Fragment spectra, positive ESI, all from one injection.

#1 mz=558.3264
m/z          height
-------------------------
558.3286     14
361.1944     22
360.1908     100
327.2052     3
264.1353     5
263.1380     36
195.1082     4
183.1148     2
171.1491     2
[M+H]+ of C29H43N5O6; probably CC(C)C(N)C(=O)NC(C(=O)N1CCCC1C(=O)N1CCCC1C(=O)NC(Cc1ccccc1)C(=O)O)C(C)C or a near isomer. Confidence 0.76. Observed at 182 s.
Candidates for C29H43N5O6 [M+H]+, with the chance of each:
  0.76 CC(C)C(N)C(=O)NC(C(=O)N1CCCC1C(=O)N1CCCC1C(=O)NC(Cc1ccccc1)C(=O)O)C(C)C
  0.24 other
Peak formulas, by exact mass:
  558.3286 = C29H44N5O6+ precursor
  360.1908 = C19H26N3O4+
  263.1380 = C14H19N2O3+
  195.1082 = C5H15N4O4+

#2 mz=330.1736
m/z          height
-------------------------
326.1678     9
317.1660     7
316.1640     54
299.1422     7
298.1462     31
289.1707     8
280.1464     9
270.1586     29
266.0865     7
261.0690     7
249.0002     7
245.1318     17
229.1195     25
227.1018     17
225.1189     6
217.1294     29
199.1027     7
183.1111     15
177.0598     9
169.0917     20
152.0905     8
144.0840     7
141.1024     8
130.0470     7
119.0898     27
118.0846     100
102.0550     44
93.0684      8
Losses from the precursor: CH4O to 298.1462. Low-mass fragments fit 118.0846 C5H12NO2+, 102.0550 C4H8NO2+. Observed at 181 s.

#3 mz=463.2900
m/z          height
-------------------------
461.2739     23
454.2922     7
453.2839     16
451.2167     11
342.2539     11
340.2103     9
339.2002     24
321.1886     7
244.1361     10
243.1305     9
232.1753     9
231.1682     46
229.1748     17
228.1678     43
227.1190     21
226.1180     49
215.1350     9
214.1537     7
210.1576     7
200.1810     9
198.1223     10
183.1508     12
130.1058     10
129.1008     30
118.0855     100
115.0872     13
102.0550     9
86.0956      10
Low-mass fragments fit 118.0855 C5H12NO2+, 115.0872 C5H11N2O+, 102.0550 C4H8NO2+, 86.0956 C5H12N+. Observed at 183 s.

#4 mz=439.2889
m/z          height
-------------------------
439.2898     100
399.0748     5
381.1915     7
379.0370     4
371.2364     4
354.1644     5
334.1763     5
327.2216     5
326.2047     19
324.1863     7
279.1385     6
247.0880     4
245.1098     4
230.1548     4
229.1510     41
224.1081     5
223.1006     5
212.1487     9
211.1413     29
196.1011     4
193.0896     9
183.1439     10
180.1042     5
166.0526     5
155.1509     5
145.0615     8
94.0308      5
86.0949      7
Composition C22H39N4O5+; not identified further. This scan alone may not settle the call. Observed at 172 s.

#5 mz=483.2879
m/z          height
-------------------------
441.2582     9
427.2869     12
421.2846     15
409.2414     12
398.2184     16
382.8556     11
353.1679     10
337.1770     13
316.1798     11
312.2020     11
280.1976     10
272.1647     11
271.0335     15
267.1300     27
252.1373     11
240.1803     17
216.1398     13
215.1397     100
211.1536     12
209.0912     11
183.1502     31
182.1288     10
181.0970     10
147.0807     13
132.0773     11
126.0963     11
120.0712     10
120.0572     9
Ranked ion formulas (unconfirmed): C25H43N2O5S+, score 0.08. Observed at 185 s.

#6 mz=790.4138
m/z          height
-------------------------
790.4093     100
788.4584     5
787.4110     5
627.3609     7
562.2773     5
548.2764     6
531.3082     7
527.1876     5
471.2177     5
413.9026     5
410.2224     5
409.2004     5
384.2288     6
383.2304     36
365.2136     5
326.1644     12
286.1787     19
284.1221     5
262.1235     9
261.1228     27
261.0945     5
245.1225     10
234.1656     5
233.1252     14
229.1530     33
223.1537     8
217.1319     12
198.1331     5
[M+H]+ of C41H55N7O9; a weak lead is CCC(C)C(NC(=O)C1CCCN1C(=O)CNC(=O)C1CCCN1C(=O)C(Cc1ccccc1)NC(=O)C1CCCN1C(=O)C(N)Cc1ccc(O)cc1)C(=O)O or something close to it. Confidence 0.68. Observed at 205 s.
Candidates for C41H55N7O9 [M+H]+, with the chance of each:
  0.68 CCC(C)C(NC(=O)C1CCCN1C(=O)CNC(=O)C1CCCN1C(=O)C(Cc1ccccc1)NC(=O)C1CCCN1C(=O)C(N)Cc1ccc(O)cc1)C(=O)O
  0.32 other
Peak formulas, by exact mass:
  790.4093 = C41H56N7O9+ precursor
  261.1228 = C14H17N2O3+
  245.1225 = C9H17N4O4+
  234.1656 = C7H20N7O2+
  229.1530 = C11H21N2O3+
  217.1319 = C13H17N2O+
  198.1331 = C8H16N5O+

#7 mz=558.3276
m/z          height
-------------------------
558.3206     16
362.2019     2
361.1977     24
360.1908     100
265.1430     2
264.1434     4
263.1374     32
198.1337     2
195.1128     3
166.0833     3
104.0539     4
[M+H]+ of C29H43N5O6; probably CC(C)C(N)C(=O)NC(C(=O)N1CCCC1C(=O)N1CCCC1C(=O)NC(Cc1ccccc1)C(=O)O)C(C)C or a near isomer. Likely class: Polypeptides. Confidence 0.76. Observed at 185 s.
Candidates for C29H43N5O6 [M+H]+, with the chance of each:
  0.76 CC(C)C(N)C(=O)NC(C(=O)N1CCCC1C(=O)N1CCCC1C(=O)NC(Cc1ccccc1)C(=O)O)C(C)C
  0.24 other
Peak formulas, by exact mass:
  558.3206 = C29H44N5O6+ precursor
  361.1977 = C21H29O5+
  360.1908 = C19H26N3O4+
  263.1374 = C14H19N2O3+

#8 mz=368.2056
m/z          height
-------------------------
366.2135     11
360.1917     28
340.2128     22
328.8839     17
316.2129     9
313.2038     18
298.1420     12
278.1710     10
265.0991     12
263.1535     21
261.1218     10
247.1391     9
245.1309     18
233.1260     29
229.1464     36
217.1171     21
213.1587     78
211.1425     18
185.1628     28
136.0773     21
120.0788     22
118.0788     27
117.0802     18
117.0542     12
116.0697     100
Losses from the precursor: CO to 340.2128. Low-mass fragments fit 116.0697 C5H10NO2+. Observed at 210 s.

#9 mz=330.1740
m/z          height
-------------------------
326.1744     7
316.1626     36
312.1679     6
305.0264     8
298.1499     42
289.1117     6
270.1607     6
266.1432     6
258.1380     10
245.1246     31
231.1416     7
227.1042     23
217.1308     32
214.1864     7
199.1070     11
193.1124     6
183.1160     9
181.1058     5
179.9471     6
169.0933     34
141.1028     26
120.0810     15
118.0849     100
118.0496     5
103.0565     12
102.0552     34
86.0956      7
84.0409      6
Losses from the precursor: CH4O to 298.1499. Low-mass fragments fit 118.0849 C5H12NO2+, 102.0552 C4H8NO2+, 86.0956 C5H12N+. Observed at 182 s.

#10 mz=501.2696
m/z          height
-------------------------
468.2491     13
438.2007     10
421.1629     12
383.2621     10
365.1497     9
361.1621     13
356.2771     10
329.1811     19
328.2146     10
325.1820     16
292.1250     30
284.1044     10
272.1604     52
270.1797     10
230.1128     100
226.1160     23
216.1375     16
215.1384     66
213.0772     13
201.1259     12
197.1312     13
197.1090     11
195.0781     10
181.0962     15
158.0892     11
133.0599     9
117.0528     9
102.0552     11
Tentative composition C27H33N8O2+. This scan alone may not settle the call. Confidence 0.65. Observed at 187 s.
Candidates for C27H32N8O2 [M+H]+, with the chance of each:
  0.20 CCc1nc(N)nc(N)c1-c1ccc(OCCCOc2ccc(-c3c(N)nc(N)nc3CC)cc2)cc1
  0.80 other
Peak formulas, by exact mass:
  438.2007 = C25H24N7O+ (C2H9NO lost)
  361.1621 = C21H21N4O2+
  329.1811 = C15H21N8O+
  328.2146 = C18H26N5O+
  284.1044 = C20H14NO+
  230.1128 = C10H12N7+
  216.1375 = C14H18NO+
  213.0772 = C11H9N4O+
  201.1259 = C14H17O+
  197.1312 = C15H17+
  181.0962 = C9H13N2O2+
  102.0552 = C4H8NO2+

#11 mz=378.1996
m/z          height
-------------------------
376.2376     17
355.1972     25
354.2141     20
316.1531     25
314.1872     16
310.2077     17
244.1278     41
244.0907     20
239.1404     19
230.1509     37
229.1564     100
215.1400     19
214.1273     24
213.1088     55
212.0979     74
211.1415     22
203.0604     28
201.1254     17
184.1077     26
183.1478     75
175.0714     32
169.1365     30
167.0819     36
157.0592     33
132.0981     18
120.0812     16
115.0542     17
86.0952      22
Tentative composition C19H28N3O5+. The call may need more than this one scan. Confidence 0.58. Observed at 172 s.
Candidates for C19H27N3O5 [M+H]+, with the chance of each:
  0.40 Tyr-Pro-Val, CC(C)C(NC(=O)C1CCCN1C(=O)C(N)Cc1ccc(O)cc1)C(=O)O
  0.60 other
Peak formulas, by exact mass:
  316.1531 = C18H22NO4+ (CH6N2O lost)
  314.1872 = C18H24N3O2+ (CH2O2 + H2O lost)
  244.1278 = C10H18N3O4+
  244.0907 = C9H14N3O5+
  211.1415 = C11H19N2O2+
  201.1254 = C14H17O+
  184.1077 = C8H14N3O2+
  183.1478 = C10H19N2O+
  175.0714 = C6H11N2O4+
  167.0819 = C8H11N2O2+
  157.0592 = C6H9N2O3+
  120.0812 = C8H10N+
  115.0542 = C9H7+
  86.0952 = C5H12N+

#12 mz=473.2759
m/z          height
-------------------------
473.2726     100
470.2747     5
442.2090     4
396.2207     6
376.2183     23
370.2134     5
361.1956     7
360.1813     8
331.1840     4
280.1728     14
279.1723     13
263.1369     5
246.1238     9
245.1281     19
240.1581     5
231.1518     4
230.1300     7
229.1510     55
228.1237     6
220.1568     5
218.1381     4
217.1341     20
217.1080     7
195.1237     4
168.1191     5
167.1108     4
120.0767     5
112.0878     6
Likely formula C25H36N4O5 ([M+H]+, ion C25H37N4O5+). Likely class: Polypeptides. This scan alone may not settle the call. Confidence 0.92. Observed at 187 s.
Candidates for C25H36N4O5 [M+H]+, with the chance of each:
  0.17 CCC(C)C(NC(=O)C1CCCN1C(=O)C(Cc1ccccc1)NC(=O)C1CCCN1)C(=O)O (in silico)
  0.03 CC(C)CC(NC(=O)C1CCCN1C(=O)C(Cc1ccccc1)NC(=O)C1CCCN1)C(=O)O (in silico)
  0.80 other
Peak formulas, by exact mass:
  473.2726 = C25H37N4O5+ precursor
  376.2183 = C20H30N3O4+ (C5H7NO lost)
  370.2134 = C21H28N3O3+
  361.1956 = C21H29O5+
  360.1813 = C20H26NO5+
  246.1238 = C13H16N3O2+
  245.1281 = C14H17N2O2+
  240.1581 = C13H22NO3+
  228.1237 = C11H18NO4+
  217.1341 = C13H17N2O+
  120.0767 = C3H10N3O2+

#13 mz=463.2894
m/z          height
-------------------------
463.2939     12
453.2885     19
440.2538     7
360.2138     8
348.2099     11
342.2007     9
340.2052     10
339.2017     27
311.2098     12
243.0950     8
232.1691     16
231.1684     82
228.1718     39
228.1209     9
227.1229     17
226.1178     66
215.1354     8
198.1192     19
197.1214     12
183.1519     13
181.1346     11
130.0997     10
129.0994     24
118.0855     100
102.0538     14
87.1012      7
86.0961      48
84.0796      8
Low-mass fragments fit 118.0855 C5H12NO2+, 102.0538 C4H8NO2+, 86.0961 C5H12N+, 84.0796 C5H10N+. Observed at 183 s.

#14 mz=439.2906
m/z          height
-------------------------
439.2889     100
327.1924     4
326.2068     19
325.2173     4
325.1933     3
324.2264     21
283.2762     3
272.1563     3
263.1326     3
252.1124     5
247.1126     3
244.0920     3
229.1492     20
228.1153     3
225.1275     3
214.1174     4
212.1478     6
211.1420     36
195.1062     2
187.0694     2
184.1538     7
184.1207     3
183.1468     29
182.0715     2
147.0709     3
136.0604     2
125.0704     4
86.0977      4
Likely formula C22H38N4O5 ([M+H]+, ion C22H39N4O5+). Likely class: Polypeptides. This scan alone may not settle the call. Confidence 0.93. Observed at 176 s.
Peak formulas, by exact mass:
  439.2889 = C22H39N4O5+ precursor
  325.1933 = C20H25N2O2+
  324.2264 = C17H30N3O3+
  283.2762 = C17H35N2O+
  263.1326 = C9H19N4O5+
  244.0920 = C9H14N3O5+
  225.1275 = C16H17O+
  214.1174 = C9H16N3O3+
  211.1420 = C11H19N2O2+
  195.1062 = C5H15N4O4+
  187.0694 = C7H11N2O4+
  183.1468 = C10H19N2O+
  182.0715 = C11H8N3+
  136.0604 = C4H10NO4+
  125.0704 = C6H9N2O+
  86.0977 = C5H12N+

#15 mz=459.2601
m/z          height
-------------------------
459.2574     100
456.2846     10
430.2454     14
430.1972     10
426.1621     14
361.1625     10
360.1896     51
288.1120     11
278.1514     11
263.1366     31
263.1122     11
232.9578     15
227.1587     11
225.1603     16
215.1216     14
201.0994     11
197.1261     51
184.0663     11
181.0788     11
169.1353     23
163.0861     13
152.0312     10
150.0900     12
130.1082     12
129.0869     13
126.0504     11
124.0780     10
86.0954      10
Tentative composition C24H35N4O5+. This scan alone may not settle the call. Confidence 0.75. Observed at 172 s.
Candidates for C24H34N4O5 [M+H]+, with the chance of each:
  0.06 CC(C)C(N)C(=O)N1CCCC1C(=O)N1CCCC1C(=O)NC(Cc1ccccc1)C(=O)O (in silico)
  0.04 CC(C)C(N)C(=O)N1CCCC1C(=O)NC(Cc1ccccc1)C(=O)N1CCCC1C(=O)O (in silico)
  0.90 other
Peak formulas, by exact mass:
  459.2574 = C24H35N4O5+ precursor
  361.1625 = C21H21N4O2+ (C3H14O3 lost)
  360.1896 = C19H26N3O4+ (C5H9NO lost)
  263.1122 = C12H15N4O3+
  225.1603 = C12H21N2O2+
  197.1261 = C10H17N2O2+
  163.0861 = C9H11N2O+
  150.0900 = C9H12NO+
  86.0954 = C5H12N+

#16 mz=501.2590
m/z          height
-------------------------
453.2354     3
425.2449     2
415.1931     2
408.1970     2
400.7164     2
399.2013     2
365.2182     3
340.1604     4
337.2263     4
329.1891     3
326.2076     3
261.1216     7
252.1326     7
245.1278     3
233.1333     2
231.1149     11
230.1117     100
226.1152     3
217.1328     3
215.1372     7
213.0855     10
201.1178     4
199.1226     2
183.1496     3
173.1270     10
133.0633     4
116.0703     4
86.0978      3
Not annotated. Observed at 195 s.

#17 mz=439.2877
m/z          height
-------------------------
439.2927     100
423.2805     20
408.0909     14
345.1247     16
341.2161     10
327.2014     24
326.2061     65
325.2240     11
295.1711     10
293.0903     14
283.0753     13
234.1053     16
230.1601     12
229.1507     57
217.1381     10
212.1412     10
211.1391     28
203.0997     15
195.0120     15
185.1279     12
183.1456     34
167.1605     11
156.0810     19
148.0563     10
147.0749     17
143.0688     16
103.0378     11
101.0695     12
Likely formula C22H38N4O5 ([M+H]+, ion C22H39N4O5+). Likely class: Polypeptides. This scan alone may not settle the call. Confidence 0.92. Observed at 173 s.
Peak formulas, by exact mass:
  439.2927 = C22H39N4O5+ precursor
  341.2161 = C16H29N4O4+ (C6H10O lost)
  327.2014 = C15H27N4O4+
  326.2061 = C16H28N3O4+
  295.1711 = C20H23O2+
  234.1053 = C8H16N3O5+
  211.1391 = C6H19N4O4+
  203.0997 = C8H15N2O4+
  185.1279 = C9H17N2O2+
  156.0810 = C11H10N+
  147.0749 = C5H11N2O3+
  143.0688 = C7H11O3+
  103.0378 = C4H7O3+
  101.0695 = C4H9N2O+

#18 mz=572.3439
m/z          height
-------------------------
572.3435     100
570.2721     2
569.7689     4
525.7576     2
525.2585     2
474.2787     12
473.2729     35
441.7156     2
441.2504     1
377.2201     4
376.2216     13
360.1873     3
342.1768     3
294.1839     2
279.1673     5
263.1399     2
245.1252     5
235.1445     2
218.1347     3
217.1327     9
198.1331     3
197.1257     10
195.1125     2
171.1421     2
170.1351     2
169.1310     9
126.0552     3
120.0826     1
[M+H]+ of C30H45N5O6; a weak lead is CC(C)CC(NC(=O)C(Cc1ccccc1)NC(=O)C1CCCN1C(=O)C1CCCN1C(=O)C(N)C(C)C)C(=O)O or something close to it. Confidence 0.53. Observed at 201 s.
Candidates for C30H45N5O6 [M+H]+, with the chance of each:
  0.53 CC(C)CC(NC(=O)C(Cc1ccccc1)NC(=O)C1CCCN1C(=O)C1CCCN1C(=O)C(N)C(C)C)C(=O)O
  0.05 CCC(C)C(NC(=O)C(Cc1ccccc1)NC(=O)C1CCCN1C(=O)C1CCCN1C(=O)C(N)C(C)C)C(=O)O (in silico)
  0.42 other
Peak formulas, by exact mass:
  572.3435 = C30H46N5O6+ precursor
  473.2729 = C25H37N4O5+ (C5H9NO lost)
  294.1839 = C20H24NO+
  217.1327 = C13H17N2O+
  198.1331 = C8H16N5O+
  195.1125 = C10H15N2O2+
  126.0552 = C6H8NO2+

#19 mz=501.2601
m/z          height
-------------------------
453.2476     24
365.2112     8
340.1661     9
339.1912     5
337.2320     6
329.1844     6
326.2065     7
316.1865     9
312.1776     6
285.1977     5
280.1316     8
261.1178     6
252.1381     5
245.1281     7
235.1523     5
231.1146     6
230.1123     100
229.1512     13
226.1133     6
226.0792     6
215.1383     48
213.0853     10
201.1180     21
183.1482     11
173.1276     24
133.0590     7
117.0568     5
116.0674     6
Tentative composition C21H37N6O8+. The call may need more than this one scan. Confidence 0.58. Observed at 197 s.
Peak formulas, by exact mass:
  453.2476 = C20H33N6O6+ (CH4O2 lost)
  340.1661 = C19H22N3O3+
  326.2065 = C16H28N3O4+
  285.1977 = C18H25N2O+
  280.1316 = C18H18NO2+
  261.1178 = C9H17N4O5+
  252.1381 = C17H18NO+
  245.1281 = C14H17N2O2+
  230.1123 = C9H16N3O4+
  226.1133 = C5H16N5O5+
  215.1383 = C10H19N2O3+
  183.1482 = C10H19N2O+
  173.1276 = C8H17N2O2+

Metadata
Organism: Staphylococcus aureus
Acquired on: maXis
Clinical group: atopic dermatitis
Material: bacterial isolate extract
Extract: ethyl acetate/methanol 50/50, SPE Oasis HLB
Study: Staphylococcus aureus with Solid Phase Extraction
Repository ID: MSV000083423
